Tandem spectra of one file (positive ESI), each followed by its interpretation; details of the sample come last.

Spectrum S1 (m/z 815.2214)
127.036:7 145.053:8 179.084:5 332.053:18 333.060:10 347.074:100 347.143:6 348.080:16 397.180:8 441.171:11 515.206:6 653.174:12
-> Likely formula C35H42O22 ([M+H]+, ion C35H43O22+). It comes off at 2.6 min.
Assigned peaks: m/z 179.084 C14H11+; m/z 333.060 C16H13O8+; m/z 347.074 C17H15O8+; m/z 347.143 C26H19O+; m/z 397.180 C27H25O3+; m/z 515.206 C24H35O12+

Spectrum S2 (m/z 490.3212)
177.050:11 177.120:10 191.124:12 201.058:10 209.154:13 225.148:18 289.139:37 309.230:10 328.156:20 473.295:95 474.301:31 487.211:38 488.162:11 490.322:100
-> Best ion formula, uncertain: C21H48NO11+. This scan alone may not settle the call. It comes off at 2.5 min.

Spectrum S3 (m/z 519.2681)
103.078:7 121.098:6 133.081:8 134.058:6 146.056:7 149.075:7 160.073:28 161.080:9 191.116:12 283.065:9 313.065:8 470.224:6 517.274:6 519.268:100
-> Likely formula C27H38N2O8 ([M+H]+, ion C27H39N2O8+). This scan alone may not settle the call. It comes off at 2.6 min.
Assigned peaks: m/z 121.098 C4H13N2O2+; m/z 134.058 C8H8NO+; m/z 191.116 C11H15N2O+; m/z 313.065 C12H13N2O8+; m/z 519.268 C27H39N2O8+ (precursor)

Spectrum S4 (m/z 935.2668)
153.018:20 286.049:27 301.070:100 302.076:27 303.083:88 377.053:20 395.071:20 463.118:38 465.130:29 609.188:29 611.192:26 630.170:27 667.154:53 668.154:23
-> Best ion formula, uncertain: C39H51O26+. It comes off at 2.8 min.
Assigned peaks: m/z 153.018 C7H5O4+; m/z 301.070 C16H13O6+; m/z 303.083 C16H15O6+; m/z 377.053 C10H17O15+; m/z 609.188 C21H37O20+; m/z 611.192 C28H35O15+

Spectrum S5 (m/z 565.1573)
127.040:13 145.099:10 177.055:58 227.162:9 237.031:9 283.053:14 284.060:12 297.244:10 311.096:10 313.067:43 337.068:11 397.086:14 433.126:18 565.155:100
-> Best ion formula, uncertain: C26H29O14+. This scan alone may not settle the call. It comes off at 2.9 min.
Assigned peaks: m/z 127.040 C6H7O3+; m/z 145.099 C11H13+; m/z 177.055 C10H9O3+; m/z 311.096 C11H19O10+; m/z 313.067 C17H13O6+; m/z 337.068 C19H13O6+; m/z 397.086 C21H17O8+ (loss of C5H12O6); m/z 433.126 C25H21O7+ (loss of CH8O7); m/z 565.155 C26H29O14+ (precursor)

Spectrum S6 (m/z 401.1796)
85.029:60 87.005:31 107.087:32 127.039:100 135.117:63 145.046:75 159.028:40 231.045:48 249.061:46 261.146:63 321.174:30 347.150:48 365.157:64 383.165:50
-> Likely formula C19H28O9 ([M+H]+, ion C19H29O9+). This scan alone may not settle the call. It comes off at 2.6 min.
Assigned peaks: m/z 85.029 C4H5O2+; m/z 127.039 C6H7O3+; m/z 135.117 C10H15+; m/z 159.028 C6H7O5+; m/z 249.061 C9H13O8+ (loss of C10H16O); m/z 261.146 C16H21O3+ (loss of C3H8O6); m/z 347.150 C19H23O6+ (loss of 3 H2O); m/z 365.157 C19H25O7+ (loss of 2 H2O); m/z 383.165 C19H27O8+ (loss of H2O)

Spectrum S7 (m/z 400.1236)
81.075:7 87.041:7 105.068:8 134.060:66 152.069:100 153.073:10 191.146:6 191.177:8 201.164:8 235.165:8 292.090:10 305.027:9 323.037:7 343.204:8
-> Best ion formula, uncertain: C17H22NO10+. This scan alone may not settle the call. It comes off at 2.9 min.
Assigned peaks: m/z 134.060 C8H8NO+; m/z 152.069 C8H10NO2+; m/z 305.027 C14H9O8+ (loss of C3H13NO2); m/z 323.037 C14H11O9+ (loss of C3H11NO)

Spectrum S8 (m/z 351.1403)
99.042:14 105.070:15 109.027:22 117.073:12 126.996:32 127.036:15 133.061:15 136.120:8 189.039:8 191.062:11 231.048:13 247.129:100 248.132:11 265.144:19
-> Best ion formula, uncertain: C16H24NaO7+. This scan alone may not settle the call. It comes off at 2.6 min.
Assigned peaks: m/z 99.042 C3H8NaO2+; m/z 105.070 C8H9+; m/z 127.036 C4H8NaO3+; m/z 133.061 C7H10NaO+; m/z 189.039 C7H9O6+ (loss of C9H15NaO); m/z 247.129 C13H20NaO3+ (loss of C3H4O4); m/z 265.144 C15H21O4+ (loss of CH3NaO3)

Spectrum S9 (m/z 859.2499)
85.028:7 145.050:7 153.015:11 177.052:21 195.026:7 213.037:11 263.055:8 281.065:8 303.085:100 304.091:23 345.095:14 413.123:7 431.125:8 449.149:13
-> Likely formula C37H46O23 ([M+H]+, ion C37H47O23+). Class: Flavonoids. It comes off at 2.4 min.
Assigned peaks: m/z 85.028 C4H5O2+; m/z 145.050 C6H9O4+; m/z 213.037 C9H9O6+; m/z 263.055 C13H11O6+; m/z 281.065 C13H13O7+; m/z 303.085 C16H15O6+; m/z 345.095 C18H17O7+; m/z 413.123 C22H21O8+; m/z 431.125 C29H19O4+

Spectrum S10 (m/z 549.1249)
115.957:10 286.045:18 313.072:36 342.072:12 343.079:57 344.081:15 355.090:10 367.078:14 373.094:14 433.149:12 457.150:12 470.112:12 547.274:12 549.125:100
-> Best ion formula, uncertain: C25H25O14+. It comes off at 2.7 min.
Assigned peaks: m/z 313.072 C17H13O6+; m/z 343.079 C18H15O7+; m/z 367.078 C20H15O7+ (loss of C5H10O7); m/z 433.149 C22H25O9+ (loss of C3O5); m/z 549.125 C25H25O14+ (precursor)

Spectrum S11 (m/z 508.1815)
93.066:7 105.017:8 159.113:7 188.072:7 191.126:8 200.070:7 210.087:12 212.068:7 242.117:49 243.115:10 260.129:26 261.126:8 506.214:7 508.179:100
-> Likely formula C24H29NO11 ([M+H]+, ion C24H30NO11+). This scan alone may not settle the call. It comes off at 2.5 min.
Assigned peaks: m/z 105.017 C3H5O4+; m/z 188.072 C11H10NO2+; m/z 191.126 C9H19O4+; m/z 200.070 C12H10NO2+; m/z 212.068 C13H10NO2+; m/z 242.117 C15H16NO2+; m/z 243.115 C19H15+; m/z 260.129 C15H18NO3+; m/z 261.126 C19H17O+; m/z 508.179 C24H30NO11+ (precursor)

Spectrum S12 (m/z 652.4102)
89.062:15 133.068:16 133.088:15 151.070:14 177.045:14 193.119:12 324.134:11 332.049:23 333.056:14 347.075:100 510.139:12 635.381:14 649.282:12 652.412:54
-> Best ion formula, uncertain: C28H62NO15+. This scan alone may not settle the call. It comes off at 2.7 min.

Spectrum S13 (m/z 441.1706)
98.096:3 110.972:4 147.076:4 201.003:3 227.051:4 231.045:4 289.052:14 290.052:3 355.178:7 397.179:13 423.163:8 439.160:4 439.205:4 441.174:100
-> Best ion formula, uncertain: C19H30NaO10+. This scan alone may not settle the call. It comes off at 2.5 min.

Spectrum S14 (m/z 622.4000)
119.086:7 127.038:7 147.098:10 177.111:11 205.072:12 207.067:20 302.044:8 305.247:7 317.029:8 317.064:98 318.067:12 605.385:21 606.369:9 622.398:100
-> Best ion formula, uncertain: C27H60NO14+. This scan alone may not settle the call. It comes off at 2.9 min.

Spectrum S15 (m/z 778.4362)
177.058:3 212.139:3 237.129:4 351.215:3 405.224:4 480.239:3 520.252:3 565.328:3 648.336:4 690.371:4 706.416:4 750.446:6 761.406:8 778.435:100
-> Best ion formula, uncertain: C32H69NNaO18+. This ion alone may not settle the call. It comes off at 3.0 min.
Assigned peaks: m/z 237.129 C17H17O+; m/z 706.416 C31H64NO16+ (loss of CH5NaO2); m/z 761.406 C32H66NaO18+ (loss of NH3); m/z 778.435 C32H69NNaO18+ (precursor)

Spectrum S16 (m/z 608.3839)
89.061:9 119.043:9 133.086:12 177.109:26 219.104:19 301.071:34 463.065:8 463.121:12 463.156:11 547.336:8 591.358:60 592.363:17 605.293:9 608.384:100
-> Best ion formula, uncertain: C26H58NO14+. This scan alone may not settle the call. It comes off at 2.5 min.

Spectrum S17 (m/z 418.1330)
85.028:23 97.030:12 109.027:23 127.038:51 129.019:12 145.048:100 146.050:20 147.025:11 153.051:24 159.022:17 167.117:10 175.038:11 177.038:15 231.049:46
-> Likely formula C17H20O11 ([M+NH4]+, ion C17H24NO11+). It comes off at 2.4 min.
Assigned peaks: m/z 85.028 C4H5O2+; m/z 97.030 C5H5O2+; m/z 109.027 C6H5O2+; m/z 127.038 C6H7O3+; m/z 129.019 C5H5O4+; m/z 145.048 C6H9O4+; m/z 175.038 C10H7O3+; m/z 177.038 C6H9O6+; m/z 231.049 C9H11O7+ (loss of C8H13NO4)

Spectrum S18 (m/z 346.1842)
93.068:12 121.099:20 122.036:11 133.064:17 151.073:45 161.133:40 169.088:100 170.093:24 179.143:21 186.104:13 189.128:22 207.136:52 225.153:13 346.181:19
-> Best ion formula, uncertain: C16H28NO7+. It comes off at 2.6 min.
Assigned peaks: m/z 121.099 C9H13+; m/z 133.064 C9H9O+; m/z 151.073 C9H11O2+ (loss of C7H17NO5); m/z 161.133 C12H17+ (loss of C4H11NO7); m/z 179.143 C12H19O+ (loss of C4H9NO6); m/z 189.128 C13H17O+ (loss of C3H11NO6); m/z 207.136 C13H19O2+ (loss of C3H9NO5); m/z 346.181 C16H28NO7+ (precursor)

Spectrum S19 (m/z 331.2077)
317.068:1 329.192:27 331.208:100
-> Best ion formula, uncertain: C15H32NaO6+. This ion alone may not settle the call. It comes off at 3.0 min.

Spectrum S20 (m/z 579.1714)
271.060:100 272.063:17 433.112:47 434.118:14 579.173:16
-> [M+H]+ of C27H30O14; a weak lead is Isorhoifolin, CC1OC(OCC2OC(Oc3cc(O)c4c(=O)cc(-c5ccc(O)cc5)oc4c3)C(O)C(O)C2O)C(O)C(O)C1O or something close to it. It comes off at 2.7 min.
Candidates for C27H30O14 [M+H]+, with the chance of each: Isorhoifolin, CC1OC(OCC2OC(Oc3cc(O)c4c(=O)cc(-c5ccc(O)cc5)oc4c3)C(O)C(O)C2O)C(O)C(O)C1O, p=0.68; other, p=0.32
Assigned peaks: m/z 271.060 C15H11O5+; m/z 433.112 C21H21O10+ (loss of C6H10O4); m/z 579.173 C27H31O14+ (precursor)

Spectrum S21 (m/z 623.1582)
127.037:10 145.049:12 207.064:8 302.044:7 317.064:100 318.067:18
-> [M+H]+ of C28H30O16; a weak lead is COc1cc(-c2oc3cc(O)cc(O)c3c(=O)c2OC2OC(COC(=O)CC(C)(O)CC(=O)O)C(O)C(O)C2O)ccc1O or something close to it. It comes off at 3.0 min.
Candidates for C28H30O16 [M+H]+, with the chance of each: COc1cc(-c2oc3cc(O)cc(O)c3c(=O)c2OC2OC(COC(=O)CC(C)(O)CC(=O)O)C(O)C(O)C2O)ccc1O, p=0.55; other, p=0.45
Assigned peaks: m/z 127.037 C6H7O3+; m/z 145.049 C6H9O4+; m/z 207.064 C11H11O4+; m/z 317.064 C16H13O7+

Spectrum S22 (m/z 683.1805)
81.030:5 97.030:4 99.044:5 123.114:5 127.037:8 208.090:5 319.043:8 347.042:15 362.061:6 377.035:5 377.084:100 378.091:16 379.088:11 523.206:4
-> Likely formula C30H34O18 ([M+H]+, ion C30H35O18+). It comes off at 2.9 min.
Assigned peaks: m/z 99.044 C5H7O2+; m/z 319.043 C15H11O8+; m/z 377.035 C13H13O13+; m/z 377.084 C18H17O9+

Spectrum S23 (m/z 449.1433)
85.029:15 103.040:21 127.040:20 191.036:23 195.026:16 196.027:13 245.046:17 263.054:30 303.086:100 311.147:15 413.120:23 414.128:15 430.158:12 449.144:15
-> Losses from the precursor: 2 H2O to 413.120, C6H10O4 to 303.086. Low-mass fragments fit 85.029 C4H5O2+. It comes off at 2.8 min.

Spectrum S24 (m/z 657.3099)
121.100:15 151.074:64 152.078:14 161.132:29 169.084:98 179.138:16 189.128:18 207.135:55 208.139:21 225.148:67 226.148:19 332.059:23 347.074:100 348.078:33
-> Best ion formula, uncertain: C32H49O14+. It comes off at 2.6 min.
Assigned peaks: m/z 121.100 C9H13+; m/z 151.074 C9H11O2+; m/z 161.132 C12H17+; m/z 169.084 C9H13O3+; m/z 189.128 C13H17O+; m/z 207.135 C13H19O2+; m/z 225.148 C13H21O3+; m/z 347.074 C17H15O8+

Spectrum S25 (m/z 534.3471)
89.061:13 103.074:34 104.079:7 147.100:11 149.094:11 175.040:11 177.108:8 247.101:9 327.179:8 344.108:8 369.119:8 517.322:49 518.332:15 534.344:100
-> Best ion formula, uncertain: C23H52NO12+. This scan alone may not settle the call. It comes off at 2.7 min.

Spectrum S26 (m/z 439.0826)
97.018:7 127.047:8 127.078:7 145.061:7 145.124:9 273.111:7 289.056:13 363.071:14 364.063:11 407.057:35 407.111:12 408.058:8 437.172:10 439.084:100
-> Losses from the precursor: CH4O to 407.057. It comes off at 2.5 min.

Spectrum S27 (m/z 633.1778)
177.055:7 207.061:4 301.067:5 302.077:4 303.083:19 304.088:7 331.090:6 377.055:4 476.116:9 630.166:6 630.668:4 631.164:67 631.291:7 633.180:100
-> Best ion formula, uncertain: C28H34NaO15+. It comes off at 2.8 min.

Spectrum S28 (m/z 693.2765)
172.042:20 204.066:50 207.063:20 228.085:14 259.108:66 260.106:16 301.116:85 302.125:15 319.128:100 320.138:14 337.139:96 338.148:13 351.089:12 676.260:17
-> Likely formula C35H40N4O11 ([M+H]+, ion C35H41N4O11+). This scan alone may not settle the call. It comes off at 2.9 min.
Assigned peaks: m/z 204.066 C11H10NO3+; m/z 207.063 C11H11O4+; m/z 228.085 C10H14NO5+; m/z 259.108 C14H15N2O3+; m/z 301.116 C16H17N2O4+; m/z 319.128 C16H19N2O5+; m/z 320.138 C19H18N3O2+; m/z 338.148 C19H20N3O3+

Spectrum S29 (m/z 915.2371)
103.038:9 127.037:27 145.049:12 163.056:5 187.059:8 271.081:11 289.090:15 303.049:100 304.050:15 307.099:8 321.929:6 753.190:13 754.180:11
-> Likely formula C39H46O25 ([M+H]+, ion C39H47O25+). It comes off at 2.4 min.
Assigned peaks: m/z 103.038 C4H7O3+; m/z 145.049 C6H9O4+; m/z 187.059 C8H11O5+; m/z 271.081 C12H15O7+; m/z 289.090 C12H17O8+; m/z 303.049 C15H11O7+; m/z 307.099 C12H19O9+

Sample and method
Organism: Citrus sinensis
Mass spectrometer: maXis 4G
This injection: extract: ethanol (100%); material: leaf
Project: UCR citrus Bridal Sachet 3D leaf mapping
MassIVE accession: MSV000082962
